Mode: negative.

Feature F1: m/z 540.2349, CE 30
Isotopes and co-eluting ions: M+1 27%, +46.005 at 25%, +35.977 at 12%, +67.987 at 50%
above 50% of base peak	152.9954
15-50%	262.0092 [C6H10NNaO7P-] 280.0200 [C6H12NNaO8P-] 540.2325 [C24H40NNaO9P- precursor]
below 15%	85.0999 115.9572 124.0952 154.0614 168.0840 192.9877 [C3H7NaO6P-] 205.9828 [C3H6NNaO6P-] 273.1919 277.2170 [C18H29O2-] 448.9493 453.2017 [C21H35NaO7P- loss of C3H5NO2] 494.8367
Tentatively the lipid LPE 18:4 (C23H40NO7P, [M-H+HCOONa]-). This ion alone may not settle the call. Retention 1.3 min.

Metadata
Sample origin: Helicoverpa armigera
Acquired on: Thermo Fusion Tribrid Orbitrap
Run details: method: negative mode; time: early response (0.5-6 h); material: whole larvae; treatment: artificial diet with rCanPI-7 protease inhibitor; medium: artificial diet; sample source: Early
Study: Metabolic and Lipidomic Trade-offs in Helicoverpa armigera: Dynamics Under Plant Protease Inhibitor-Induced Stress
